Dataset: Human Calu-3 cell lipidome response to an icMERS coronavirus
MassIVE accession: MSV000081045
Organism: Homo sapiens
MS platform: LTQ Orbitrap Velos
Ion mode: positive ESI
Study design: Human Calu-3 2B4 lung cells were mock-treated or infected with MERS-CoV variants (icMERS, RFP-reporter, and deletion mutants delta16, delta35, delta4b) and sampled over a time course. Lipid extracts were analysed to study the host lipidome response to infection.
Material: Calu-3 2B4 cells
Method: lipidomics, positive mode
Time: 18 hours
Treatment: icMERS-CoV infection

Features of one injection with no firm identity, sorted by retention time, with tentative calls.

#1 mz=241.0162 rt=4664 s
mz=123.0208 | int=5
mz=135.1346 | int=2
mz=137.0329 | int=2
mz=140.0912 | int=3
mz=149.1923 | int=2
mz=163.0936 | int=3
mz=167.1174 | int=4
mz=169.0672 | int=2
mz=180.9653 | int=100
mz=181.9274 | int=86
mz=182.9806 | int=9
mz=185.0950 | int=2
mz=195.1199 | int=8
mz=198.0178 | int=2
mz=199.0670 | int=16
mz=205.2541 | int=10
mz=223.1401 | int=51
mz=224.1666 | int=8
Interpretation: Likely inorganic or metal-containing ion.

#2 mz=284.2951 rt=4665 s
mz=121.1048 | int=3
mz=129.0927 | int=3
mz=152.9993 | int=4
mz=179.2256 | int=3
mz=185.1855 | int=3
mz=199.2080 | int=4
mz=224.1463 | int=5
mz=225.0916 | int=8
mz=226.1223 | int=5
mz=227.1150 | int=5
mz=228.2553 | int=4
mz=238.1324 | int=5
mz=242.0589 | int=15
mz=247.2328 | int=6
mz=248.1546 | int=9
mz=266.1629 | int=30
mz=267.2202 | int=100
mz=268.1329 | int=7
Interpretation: Ion formula probably C18H38NO+. Much of the strong signal is not assigned to this ion.

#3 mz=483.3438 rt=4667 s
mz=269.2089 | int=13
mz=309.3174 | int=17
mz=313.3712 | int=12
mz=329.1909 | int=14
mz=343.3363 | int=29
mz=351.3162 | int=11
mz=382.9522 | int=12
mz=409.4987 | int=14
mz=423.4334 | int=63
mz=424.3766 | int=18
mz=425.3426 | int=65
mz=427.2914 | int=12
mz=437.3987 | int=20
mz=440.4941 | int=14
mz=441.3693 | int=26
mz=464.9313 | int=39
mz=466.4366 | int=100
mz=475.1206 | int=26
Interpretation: Ion formula probably C29H48NaO4+. Another ion of the same compound would help confirm this.

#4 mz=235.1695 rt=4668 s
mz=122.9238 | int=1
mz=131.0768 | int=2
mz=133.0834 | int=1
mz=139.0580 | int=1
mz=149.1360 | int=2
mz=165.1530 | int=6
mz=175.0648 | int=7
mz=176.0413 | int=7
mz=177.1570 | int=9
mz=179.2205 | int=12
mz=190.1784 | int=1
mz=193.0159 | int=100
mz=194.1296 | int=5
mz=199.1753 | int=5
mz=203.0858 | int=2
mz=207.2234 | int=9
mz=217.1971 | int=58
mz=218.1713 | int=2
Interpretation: Ion formula probably C15H23O2+. A better scan would help confirm this. Much of the strong signal is not assigned to this ion.

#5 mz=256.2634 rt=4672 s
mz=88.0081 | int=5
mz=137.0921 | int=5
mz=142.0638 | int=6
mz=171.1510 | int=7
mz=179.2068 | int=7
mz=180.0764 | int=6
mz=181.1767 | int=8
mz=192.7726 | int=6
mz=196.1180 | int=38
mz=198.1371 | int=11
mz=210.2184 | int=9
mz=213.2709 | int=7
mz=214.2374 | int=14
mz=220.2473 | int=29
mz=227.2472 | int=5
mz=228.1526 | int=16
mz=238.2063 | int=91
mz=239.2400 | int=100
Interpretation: Ion formula probably C16H34NO+. Much of the strong signal is not assigned to this ion.

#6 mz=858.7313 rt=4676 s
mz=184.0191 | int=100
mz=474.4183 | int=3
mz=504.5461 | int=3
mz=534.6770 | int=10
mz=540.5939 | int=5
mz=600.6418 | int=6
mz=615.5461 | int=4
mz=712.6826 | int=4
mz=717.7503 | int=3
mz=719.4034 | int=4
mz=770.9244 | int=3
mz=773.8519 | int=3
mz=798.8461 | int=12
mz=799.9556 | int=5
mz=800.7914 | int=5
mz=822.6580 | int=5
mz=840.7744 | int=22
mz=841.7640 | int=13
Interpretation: Ion formula probably C50H101NO7P+. Another ion of the same compound would help confirm this. Much of the strong signal is not assigned to this ion.

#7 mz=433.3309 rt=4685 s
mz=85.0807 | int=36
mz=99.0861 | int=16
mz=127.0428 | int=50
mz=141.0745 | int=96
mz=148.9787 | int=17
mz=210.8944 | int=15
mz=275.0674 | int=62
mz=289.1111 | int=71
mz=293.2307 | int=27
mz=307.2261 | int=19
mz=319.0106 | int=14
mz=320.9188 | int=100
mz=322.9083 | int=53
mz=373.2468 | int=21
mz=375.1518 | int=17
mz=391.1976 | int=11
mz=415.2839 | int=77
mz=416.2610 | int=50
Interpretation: Ion formula probably C27H45O4+. Much of the strong signal is not assigned to this ion.

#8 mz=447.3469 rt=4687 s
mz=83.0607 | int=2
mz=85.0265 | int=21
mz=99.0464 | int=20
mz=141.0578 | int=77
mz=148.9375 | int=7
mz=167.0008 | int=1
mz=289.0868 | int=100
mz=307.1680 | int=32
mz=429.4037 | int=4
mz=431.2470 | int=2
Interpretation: Ion formula probably C28H47O4+. A better scan would help confirm this. Much of the strong signal is not assigned to this ion.

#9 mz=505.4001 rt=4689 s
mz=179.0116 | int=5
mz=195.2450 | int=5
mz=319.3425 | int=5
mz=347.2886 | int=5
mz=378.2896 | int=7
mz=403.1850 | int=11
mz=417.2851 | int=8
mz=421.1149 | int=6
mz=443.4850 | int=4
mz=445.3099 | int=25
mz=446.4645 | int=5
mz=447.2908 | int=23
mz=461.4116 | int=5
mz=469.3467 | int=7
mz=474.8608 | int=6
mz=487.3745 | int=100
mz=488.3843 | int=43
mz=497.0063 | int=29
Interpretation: Ion formula probably C30H53N2O4+. A better scan would help confirm this. Much of the strong signal is not assigned to this ion.

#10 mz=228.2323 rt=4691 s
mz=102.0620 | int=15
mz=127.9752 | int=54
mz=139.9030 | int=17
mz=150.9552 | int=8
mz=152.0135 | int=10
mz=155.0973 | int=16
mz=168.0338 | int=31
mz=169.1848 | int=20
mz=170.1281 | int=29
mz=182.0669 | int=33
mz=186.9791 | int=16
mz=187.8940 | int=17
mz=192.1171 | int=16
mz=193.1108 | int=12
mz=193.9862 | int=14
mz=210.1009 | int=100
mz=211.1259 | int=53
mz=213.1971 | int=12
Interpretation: Ion formula probably C14H30NO+. Much of the strong signal is not assigned to this ion.

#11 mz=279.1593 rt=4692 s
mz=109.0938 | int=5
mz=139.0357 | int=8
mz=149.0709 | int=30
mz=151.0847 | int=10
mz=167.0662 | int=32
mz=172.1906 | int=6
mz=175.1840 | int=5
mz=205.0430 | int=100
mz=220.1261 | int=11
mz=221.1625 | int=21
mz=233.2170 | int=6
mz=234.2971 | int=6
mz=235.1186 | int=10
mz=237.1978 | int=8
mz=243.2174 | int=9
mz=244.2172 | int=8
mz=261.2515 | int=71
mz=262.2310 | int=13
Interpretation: The ion is C16H23O4+. A better scan would help confirm this. Much of the strong signal is not assigned to this ion.

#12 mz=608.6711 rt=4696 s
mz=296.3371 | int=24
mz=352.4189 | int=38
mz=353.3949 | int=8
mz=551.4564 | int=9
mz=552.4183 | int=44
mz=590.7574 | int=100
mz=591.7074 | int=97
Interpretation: Ion formula probably C41H86NO+. A better scan would help confirm this.

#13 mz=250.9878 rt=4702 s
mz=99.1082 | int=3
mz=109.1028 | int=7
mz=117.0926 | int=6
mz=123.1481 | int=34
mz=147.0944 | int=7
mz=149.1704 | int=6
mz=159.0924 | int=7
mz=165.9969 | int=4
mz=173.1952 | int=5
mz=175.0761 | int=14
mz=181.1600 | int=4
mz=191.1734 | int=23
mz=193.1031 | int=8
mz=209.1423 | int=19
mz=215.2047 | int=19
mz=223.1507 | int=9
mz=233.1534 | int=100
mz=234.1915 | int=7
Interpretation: Likely inorganic or metal-containing ion. A better scan would help confirm this.

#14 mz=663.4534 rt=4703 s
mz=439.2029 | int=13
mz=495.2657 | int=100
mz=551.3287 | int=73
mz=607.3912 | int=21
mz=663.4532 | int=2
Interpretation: Losses from the precursor: C4H8 to 607.3912. Tentatively Tris(2,4-di-tert-butylphenyl)phosphate, CC(C)(C)c1ccc(OP(=O)(Oc2ccc(C(C)(C)C)cc2C(C)(C)C)Oc2ccc(C(C)(C)C)cc2C(C)(C)C)c(C(C)(C)C)c1 (C42H63O4P, [M+H]+).
Structure candidates for C42H63O4P [M+H]+, most likely first: 54% Tris(2,4-di-tert-butylphenyl)phosphate, CC(C)(C)c1ccc(OP(=O)(Oc2ccc(C(C)(C)C)cc2C(C)(C)C)Oc2ccc(C(C)(C)C)cc2C(C)(C)C)c(C(C)(C)C)c1 | 4% tris(3,5-ditert-butylphenyl) phosphate, CC(C)(C)c1cc(OP(=O)(Oc2cc(C(C)(C)C)cc(C(C)(C)C)c2)Oc2cc(C(C)(C)C)cc(C(C)(C)C)c2)cc(C(C)(C)C)c1 | 42% something else

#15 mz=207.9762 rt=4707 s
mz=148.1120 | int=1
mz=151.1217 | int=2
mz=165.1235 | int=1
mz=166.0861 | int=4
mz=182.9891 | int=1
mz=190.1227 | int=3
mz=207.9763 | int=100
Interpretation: No annotation.
